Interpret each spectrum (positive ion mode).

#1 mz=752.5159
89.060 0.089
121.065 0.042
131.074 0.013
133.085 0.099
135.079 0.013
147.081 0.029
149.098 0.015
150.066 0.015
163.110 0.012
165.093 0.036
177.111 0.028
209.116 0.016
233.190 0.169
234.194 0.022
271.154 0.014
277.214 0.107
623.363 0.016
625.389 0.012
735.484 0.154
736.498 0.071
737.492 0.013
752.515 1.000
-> [M+NH4]+ of C38H70O13; a weak lead is CC(C)(C)CC(C)(C)c1ccc(OCCOCCOCCOCCOCCOCCOCCOCCOCCOCCOCCOCCO)cc1 or something close to it. Confidence 0.52. Eluted at 856 s.
Peaks: m/z 89.060 C4H9O2+; m/z 121.065 C8H9O+; m/z 135.079 C9H11O+; m/z 147.081 C10H11O+; m/z 163.110 C11H15O+; m/z 177.111 C8H17O4+; m/z 209.116 C12H17O3+; m/z 271.154 C14H23O5+; m/z 277.214 C18H29O2+; m/z 623.363 C30H55O13+; m/z 735.484 C38H71O13+
Possible structures for C38H70O13 [M+NH4]+ (probability): 0.47 CC(C)(C)CC(C)(C)c1ccc(OCCOCCOCCOCCOCCOCCOCCOCCOCCOCCOCCOCCO)cc1; 0.12 CCCCCCCCc1ccc(OCCOCCOCCOCCOCCOCCOCCOCCOCCOCCOCCOCCO)cc1; 0.41 something else

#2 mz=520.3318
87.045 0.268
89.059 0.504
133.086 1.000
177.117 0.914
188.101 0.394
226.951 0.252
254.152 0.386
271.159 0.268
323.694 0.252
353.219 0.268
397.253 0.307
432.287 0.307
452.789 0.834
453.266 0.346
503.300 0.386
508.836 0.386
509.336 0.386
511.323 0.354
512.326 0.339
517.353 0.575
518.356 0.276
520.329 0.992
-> Ion formula probably C22H50NO12+. Some main peaks are unassigned, so the spectrum may be mixed. Eluted at 856 s.

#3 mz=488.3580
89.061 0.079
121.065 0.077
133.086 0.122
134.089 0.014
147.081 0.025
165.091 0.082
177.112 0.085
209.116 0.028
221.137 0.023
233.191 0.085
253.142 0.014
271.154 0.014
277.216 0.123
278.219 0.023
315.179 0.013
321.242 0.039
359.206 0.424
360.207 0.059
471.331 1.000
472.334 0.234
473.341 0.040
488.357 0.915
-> [M+NH4]+ of C26H46O7, probably CC(C)(C)CC(C)(C)c1ccc(OCCOCCOCCOCCOCCOCCO)cc1. Likely class: Benzene and substituted derivatives. Confidence 0.77. Eluted at 856 s.
Peaks: m/z 121.065 C8H9O+; m/z 165.091 C10H13O2+; m/z 359.206 C18H31O7+ (piece *c1ccc(OCCOCCOCCOCCOCCOCCO)cc1); m/z 471.331 C26H47O7+; m/z 488.357 C26H50NO7+ precursor
Possible structures for C26H46O7 [M+NH4]+ (probability): 0.77 CC(C)(C)CC(C)(C)c1ccc(OCCOCCOCCOCCOCCOCCO)cc1; 0.23 something else

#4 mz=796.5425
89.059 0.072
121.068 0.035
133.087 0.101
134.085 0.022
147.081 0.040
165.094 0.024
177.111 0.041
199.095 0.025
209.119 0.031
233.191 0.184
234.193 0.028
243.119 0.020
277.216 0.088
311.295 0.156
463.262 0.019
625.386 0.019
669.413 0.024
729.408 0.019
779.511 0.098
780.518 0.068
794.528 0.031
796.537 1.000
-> Ion formula probably C40H78NO14+. Confidence 0.74. Eluted at 860 s.
Peaks: m/z 89.059 C4H9O2+; m/z 147.081 C10H11O+; m/z 177.111 C8H17O4+; m/z 199.095 C10H15O4+; m/z 277.216 C18H29O2+; m/z 311.295 C20H39O2+; m/z 779.511 C40H75O14+; m/z 796.537 C40H78NO14+ precursor

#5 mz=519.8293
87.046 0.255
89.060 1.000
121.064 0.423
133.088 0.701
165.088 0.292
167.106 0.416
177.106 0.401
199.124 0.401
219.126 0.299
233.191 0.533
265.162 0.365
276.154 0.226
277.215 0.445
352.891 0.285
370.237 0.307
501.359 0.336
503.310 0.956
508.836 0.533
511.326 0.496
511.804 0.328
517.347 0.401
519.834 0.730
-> By mass alone: 89.060 C4H9O2+. Possible markers: 89.060 (polyethylene glycol unit). Eluted at 860 s.

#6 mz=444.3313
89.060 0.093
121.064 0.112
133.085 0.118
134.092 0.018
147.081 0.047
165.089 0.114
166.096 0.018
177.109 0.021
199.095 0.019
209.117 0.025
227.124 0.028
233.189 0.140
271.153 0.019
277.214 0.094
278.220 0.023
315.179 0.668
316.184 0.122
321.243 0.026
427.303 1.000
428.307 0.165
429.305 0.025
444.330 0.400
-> [M+NH4]+ of C24H42O6, probably CC(C)(C)CC(C)(C)c1ccc(OCCOCCOCCOCCOCCO)cc1. Likely class: Benzene and substituted derivatives. Confidence 0.75. Eluted at 861 s.
Peaks: m/z 121.064 C8H9O+; m/z 147.081 C10H11O+; m/z 165.089 C10H13O2+; m/z 315.179 C16H27O6+ (piece *c1ccc(OCCOCCOCCOCCOCCO)cc1); m/z 427.303 C24H43O6+; m/z 444.330 C24H46NO6+ precursor
Possible structures for C24H42O6 [M+NH4]+ (probability): 0.75 CC(C)(C)CC(C)(C)c1ccc(OCCOCCOCCOCCOCCO)cc1; 0.05 CCCCCC(C)(C)c1ccc(OCCOCCOCCOCCOCCO)cc1; 0.20 something else

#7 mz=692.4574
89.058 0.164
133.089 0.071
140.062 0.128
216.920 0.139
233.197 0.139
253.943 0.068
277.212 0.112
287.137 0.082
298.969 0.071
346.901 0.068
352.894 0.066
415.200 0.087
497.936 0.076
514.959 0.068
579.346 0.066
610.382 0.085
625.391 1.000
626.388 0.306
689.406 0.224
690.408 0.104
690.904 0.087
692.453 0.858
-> Ion formula probably C35H66NO12+. The call may need more than this one scan. Confidence 0.62. Eluted at 861 s.
Peaks: m/z 89.058 C4H9O2+; m/z 579.346 C32H51O9+; m/z 610.382 C29H56NO12+; m/z 625.391 C34H57O10+; m/z 626.388 C33H56NO10+; m/z 692.453 C35H66NO12+ precursor

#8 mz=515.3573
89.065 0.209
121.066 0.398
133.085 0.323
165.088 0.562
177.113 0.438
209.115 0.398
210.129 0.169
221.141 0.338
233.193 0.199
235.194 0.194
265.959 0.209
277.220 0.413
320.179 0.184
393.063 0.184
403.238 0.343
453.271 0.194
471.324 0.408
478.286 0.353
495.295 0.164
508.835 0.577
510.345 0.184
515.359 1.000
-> Ion formula probably C28H51O8+. A better scan would help confirm this. Some main peaks are unassigned, so the spectrum may be mixed. Eluted at 862 s.

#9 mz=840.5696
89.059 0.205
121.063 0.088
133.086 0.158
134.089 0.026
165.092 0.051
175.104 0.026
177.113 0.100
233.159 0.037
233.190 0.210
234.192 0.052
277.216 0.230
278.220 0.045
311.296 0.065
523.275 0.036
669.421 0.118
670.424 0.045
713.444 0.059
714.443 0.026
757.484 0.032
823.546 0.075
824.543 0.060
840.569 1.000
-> Composition C42H82NO15+; not identified further. A better scan would help confirm this. Confidence 0.92. Eluted at 864 s.
Peaks: m/z 89.059 C4H9O2+; m/z 121.063 C8H9O+; m/z 177.113 C8H17O4+; m/z 277.216 C18H29O2+; m/z 311.296 C20H39O2+; m/z 523.275 C24H43O12+; m/z 823.546 C42H79O15+; m/z 840.569 C42H82NO15+ precursor

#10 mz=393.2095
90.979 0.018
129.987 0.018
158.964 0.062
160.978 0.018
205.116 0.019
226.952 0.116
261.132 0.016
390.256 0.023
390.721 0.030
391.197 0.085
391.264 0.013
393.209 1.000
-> Composition C16H34NaO9+; not identified further. This ion alone may not settle the call. Eluted at 866 s.

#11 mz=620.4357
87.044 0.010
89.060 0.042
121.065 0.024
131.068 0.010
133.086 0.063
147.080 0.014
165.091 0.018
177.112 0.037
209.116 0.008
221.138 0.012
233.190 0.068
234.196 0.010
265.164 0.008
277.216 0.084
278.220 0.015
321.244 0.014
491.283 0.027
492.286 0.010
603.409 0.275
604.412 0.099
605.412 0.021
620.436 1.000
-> Tentatively Igepal CA, CC(C)(C)CC(C)(C)c1ccc(OCCOCCOCCOCCOCCOCCOCCOCCOCCO)cc1 (C32H58O10, [M+NH4]+). Likely class: Benzene and substituted derivatives. Confidence 0.60. Eluted at 867 s.
Peaks: m/z 89.060 C4H9O2+; m/z 121.065 C8H9O+; m/z 147.080 C10H11O+; m/z 165.091 C10H13O2+; m/z 177.112 C8H17O4+; m/z 221.138 C10H21O5+; m/z 277.216 C18H29O2+; m/z 491.283 C24H43O10+; m/z 603.409 C32H59O10+; m/z 620.436 C32H62NO10+ precursor
Possible structures for C32H58O10 [M+NH4]+ (probability): 0.60 Igepal CA, CC(C)(C)CC(C)(C)c1ccc(OCCOCCOCCOCCOCCOCCOCCOCCOCCO)cc1; 0.13 CCCCCCCCc1ccc(OCCOCCOCCOCCOCCOCCOCCOCCOCCO)cc1; 0.27 something else

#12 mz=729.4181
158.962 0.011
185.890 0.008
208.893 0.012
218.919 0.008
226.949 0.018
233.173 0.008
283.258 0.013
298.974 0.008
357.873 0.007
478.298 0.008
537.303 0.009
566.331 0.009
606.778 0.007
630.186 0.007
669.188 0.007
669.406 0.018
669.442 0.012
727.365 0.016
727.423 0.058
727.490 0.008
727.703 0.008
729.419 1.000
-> Ion formula probably C39H62NaO11+. A better scan would help confirm this. Eluted at 868 s.

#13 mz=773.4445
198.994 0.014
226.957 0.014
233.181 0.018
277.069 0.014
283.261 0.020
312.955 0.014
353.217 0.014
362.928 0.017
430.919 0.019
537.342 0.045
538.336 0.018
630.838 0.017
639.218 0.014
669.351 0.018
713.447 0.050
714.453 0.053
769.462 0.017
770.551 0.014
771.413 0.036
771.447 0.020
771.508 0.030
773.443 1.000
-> Ion formula probably C41H66NaO12+. A better scan would help confirm this. Eluted at 868 s.

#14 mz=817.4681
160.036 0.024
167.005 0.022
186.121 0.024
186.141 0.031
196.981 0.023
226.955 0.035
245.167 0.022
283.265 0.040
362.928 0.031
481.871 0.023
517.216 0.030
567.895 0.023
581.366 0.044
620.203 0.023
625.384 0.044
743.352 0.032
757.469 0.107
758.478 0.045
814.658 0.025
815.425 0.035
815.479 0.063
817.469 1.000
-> Ion formula probably C40H74KO14+. This ion alone may not settle the call. Eluted at 868 s.

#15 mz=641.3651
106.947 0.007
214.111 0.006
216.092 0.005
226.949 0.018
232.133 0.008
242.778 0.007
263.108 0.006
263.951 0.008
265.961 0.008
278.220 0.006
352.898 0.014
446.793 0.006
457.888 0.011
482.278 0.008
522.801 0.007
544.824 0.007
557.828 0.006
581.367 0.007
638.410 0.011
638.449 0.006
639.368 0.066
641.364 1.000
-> Composition C32H58KO10+; not identified further. This ion alone may not settle the call. Eluted at 871 s.

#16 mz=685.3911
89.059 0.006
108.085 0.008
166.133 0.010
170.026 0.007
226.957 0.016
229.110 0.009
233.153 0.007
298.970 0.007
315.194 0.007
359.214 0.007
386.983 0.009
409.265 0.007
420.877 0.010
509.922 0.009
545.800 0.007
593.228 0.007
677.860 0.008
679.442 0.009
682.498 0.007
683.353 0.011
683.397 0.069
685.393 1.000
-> Composition C34H62KO11+; not identified further. This ion alone may not settle the call. Eluted at 872 s.

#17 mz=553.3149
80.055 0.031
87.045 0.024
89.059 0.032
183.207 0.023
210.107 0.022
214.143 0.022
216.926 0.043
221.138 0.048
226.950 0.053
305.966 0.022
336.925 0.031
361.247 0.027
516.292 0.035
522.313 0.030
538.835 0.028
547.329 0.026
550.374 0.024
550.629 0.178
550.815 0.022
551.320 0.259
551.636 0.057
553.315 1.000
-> Ion formula probably C28H50KO8+. This ion alone may not settle the call. Eluted at 874 s.

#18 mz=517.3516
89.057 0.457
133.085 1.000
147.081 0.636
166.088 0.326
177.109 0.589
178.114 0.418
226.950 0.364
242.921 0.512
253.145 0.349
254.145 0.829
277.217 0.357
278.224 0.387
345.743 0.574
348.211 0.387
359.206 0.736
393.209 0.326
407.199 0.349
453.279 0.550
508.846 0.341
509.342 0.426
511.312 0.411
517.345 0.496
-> Ion formula probably C28H51O8+. What was isolated is the M+2 isotope of that ion. Eluted at 876 s.

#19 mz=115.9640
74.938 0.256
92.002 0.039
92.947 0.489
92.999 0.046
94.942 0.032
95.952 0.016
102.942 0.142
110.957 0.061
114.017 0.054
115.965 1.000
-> Reads as inorganic or metal-containing ion. Confidence 0.80. Eluted at 881 s.

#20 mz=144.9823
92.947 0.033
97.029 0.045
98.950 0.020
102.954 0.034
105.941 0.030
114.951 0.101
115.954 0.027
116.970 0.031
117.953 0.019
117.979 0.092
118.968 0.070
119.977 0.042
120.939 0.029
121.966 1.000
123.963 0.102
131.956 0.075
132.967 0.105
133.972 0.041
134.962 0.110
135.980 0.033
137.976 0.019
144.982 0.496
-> Reads as inorganic or metal-containing ion. Confidence 0.80. Eluted at 881 s.

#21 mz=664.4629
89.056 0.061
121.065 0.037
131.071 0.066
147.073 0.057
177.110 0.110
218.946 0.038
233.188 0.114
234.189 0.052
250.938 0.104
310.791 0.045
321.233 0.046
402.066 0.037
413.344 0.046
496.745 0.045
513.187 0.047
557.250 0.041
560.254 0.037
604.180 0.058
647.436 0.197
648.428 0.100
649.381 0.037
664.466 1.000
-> Ion formula probably C34H66NO11+. A better scan would help confirm this. Eluted at 884 s.

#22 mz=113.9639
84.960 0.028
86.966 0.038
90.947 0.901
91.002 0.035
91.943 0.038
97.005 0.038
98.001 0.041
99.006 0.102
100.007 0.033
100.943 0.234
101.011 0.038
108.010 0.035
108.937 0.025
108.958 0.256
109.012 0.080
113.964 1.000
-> Reads as inorganic or metal-containing ion. Confidence 0.80. Eluted at 885 s.

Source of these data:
Organism: Citrus sinensis
Instrument: maXis 4G
Study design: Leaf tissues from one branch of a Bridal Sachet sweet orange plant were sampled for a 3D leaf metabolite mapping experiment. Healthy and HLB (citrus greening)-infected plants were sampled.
Material: leaf
Extract: ethanol (100%)
Project: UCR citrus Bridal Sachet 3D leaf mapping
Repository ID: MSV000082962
